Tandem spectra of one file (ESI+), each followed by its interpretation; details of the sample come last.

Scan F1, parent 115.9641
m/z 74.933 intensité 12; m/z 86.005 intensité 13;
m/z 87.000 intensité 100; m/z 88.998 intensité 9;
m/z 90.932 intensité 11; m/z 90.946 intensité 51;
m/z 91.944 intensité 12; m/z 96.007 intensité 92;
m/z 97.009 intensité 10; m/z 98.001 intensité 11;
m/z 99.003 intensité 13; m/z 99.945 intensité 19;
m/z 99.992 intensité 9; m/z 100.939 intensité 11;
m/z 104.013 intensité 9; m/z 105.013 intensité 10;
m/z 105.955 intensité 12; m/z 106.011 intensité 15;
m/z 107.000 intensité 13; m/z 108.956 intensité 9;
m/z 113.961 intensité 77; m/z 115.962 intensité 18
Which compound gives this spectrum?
Likely inorganic or metal-containing ion. A better scan would help confirm this. Eluted at 15.0 min.

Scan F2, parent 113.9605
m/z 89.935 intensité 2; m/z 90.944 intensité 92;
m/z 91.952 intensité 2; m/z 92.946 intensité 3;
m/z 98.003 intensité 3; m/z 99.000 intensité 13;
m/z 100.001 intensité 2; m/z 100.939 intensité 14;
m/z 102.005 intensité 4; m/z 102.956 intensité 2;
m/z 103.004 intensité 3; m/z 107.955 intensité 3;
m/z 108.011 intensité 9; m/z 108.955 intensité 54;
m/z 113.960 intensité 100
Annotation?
Likely inorganic or metal-containing ion. Eluted at 14.8 min.

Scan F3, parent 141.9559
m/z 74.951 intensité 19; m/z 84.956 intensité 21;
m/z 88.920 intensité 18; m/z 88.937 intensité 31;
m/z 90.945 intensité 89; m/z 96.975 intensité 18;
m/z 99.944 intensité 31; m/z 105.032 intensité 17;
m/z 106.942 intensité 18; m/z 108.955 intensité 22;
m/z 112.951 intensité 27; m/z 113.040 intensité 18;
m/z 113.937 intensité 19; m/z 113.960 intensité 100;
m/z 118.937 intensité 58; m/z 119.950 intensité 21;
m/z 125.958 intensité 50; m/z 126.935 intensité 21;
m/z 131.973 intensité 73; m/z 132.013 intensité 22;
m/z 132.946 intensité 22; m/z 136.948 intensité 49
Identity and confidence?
Likely inorganic or metal-containing ion. Eluted at 14.8 min.

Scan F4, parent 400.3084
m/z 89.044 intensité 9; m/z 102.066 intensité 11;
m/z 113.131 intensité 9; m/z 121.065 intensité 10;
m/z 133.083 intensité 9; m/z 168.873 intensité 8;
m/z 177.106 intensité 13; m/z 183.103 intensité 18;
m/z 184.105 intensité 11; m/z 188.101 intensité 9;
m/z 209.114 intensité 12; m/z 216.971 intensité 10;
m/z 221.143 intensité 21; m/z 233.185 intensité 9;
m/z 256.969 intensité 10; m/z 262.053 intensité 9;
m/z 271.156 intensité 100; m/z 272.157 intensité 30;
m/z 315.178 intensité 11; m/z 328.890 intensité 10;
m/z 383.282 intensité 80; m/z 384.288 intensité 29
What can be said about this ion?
Ion formula C22H42NO5+; adduct and structure open. A better scan would help confirm this. Eluted at 14.7 min.

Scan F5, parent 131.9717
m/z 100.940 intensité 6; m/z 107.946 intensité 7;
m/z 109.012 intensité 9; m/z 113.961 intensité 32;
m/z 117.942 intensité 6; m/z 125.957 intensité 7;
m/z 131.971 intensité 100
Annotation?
Likely inorganic or metal-containing ion. A better scan would help confirm this. Eluted at 14.9 min.

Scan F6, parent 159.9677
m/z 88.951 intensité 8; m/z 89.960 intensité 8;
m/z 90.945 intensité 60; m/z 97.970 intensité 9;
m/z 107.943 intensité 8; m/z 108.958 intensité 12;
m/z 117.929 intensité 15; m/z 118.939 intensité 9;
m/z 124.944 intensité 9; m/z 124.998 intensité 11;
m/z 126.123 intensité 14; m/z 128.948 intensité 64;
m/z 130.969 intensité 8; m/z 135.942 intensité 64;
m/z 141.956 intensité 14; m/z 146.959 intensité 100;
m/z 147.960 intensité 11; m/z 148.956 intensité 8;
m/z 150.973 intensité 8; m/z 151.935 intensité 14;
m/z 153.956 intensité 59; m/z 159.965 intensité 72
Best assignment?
Likely inorganic or metal-containing ion. Eluted at 14.9 min.

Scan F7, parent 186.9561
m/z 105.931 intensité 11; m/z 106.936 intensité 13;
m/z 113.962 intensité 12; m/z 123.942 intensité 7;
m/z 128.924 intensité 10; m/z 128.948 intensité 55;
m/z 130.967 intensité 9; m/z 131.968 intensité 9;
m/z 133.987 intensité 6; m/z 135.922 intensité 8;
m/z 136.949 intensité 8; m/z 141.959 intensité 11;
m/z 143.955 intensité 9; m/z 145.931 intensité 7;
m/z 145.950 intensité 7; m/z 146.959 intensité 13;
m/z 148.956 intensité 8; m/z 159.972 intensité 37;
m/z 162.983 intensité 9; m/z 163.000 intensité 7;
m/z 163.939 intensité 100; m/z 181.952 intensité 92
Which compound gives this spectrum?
Likely inorganic or metal-containing ion. Eluted at 14.9 min.

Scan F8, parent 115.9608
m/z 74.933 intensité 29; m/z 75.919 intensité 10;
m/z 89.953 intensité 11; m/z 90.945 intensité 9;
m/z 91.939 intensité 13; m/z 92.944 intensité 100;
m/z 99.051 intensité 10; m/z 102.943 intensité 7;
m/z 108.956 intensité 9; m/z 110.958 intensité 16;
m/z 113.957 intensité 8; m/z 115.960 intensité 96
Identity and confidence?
Likely inorganic or metal-containing ion. Eluted at 14.7 min.

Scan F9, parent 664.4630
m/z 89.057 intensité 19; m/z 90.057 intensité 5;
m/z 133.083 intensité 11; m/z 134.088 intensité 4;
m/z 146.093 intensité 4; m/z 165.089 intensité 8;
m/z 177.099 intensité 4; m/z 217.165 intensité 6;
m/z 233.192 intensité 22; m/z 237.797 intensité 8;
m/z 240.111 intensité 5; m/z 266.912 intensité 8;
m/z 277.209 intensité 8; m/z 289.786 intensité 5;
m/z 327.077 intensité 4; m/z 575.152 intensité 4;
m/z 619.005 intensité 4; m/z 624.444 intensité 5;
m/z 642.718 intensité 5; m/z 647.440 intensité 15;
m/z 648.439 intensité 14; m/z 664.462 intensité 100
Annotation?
Ion formula C34H66NO11+; adduct and structure open. A better scan would help confirm this. Eluted at 14.7 min.

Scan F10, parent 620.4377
m/z 89.056 intensité 11; m/z 121.063 intensité 4 C8H9O+;
m/z 131.086 intensité 3 C10H11+; m/z 133.084 intensité 10 C6H13O3+;
m/z 149.086 intensité 3; m/z 165.091 intensité 3 C10H13O2+;
m/z 177.112 intensité 5 C8H17O4+; m/z 191.145 intensité 3;
m/z 221.130 intensité 3 C17H17+; m/z 224.938 intensité 3;
m/z 233.185 intensité 5; m/z 277.217 intensité 13 C18H29O2+;
m/z 277.945 intensité 3; m/z 411.364 intensité 3 C29H47O+;
m/z 423.055 intensité 3; m/z 505.521 intensité 3;
m/z 552.886 intensité 3; m/z 574.728 intensité 3;
m/z 593.353 intensité 4; m/z 603.406 intensité 22 C32H59O10+;
m/z 604.412 intensité 8; m/z 620.438 intensité 100 C32H62NO10+ (precursor)
What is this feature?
Tentative composition C32H62NO10+. Eluted at 14.7 min.
Structure candidates for C32H58O10 [M+NH4]+, most likely first: CCCCCCCCc1ccc(OCCOCCOCCOCCOCCOCCOCCOCCOCCO)cc1: 0.31; CC(C)CCCCCc1ccc(OCCOCCOCCOCCOCCOCCOCCOCCOCCO)cc1: 0.04; something else: 0.65

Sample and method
Organism or sample type: Citrus sinensis
Mass spectrometer: maXis 4G
Sample: material: leaf; extract: ethanol (100%)
Project: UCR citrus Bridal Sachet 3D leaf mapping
Keywords: citrus, orange, HLB, greening, leaf
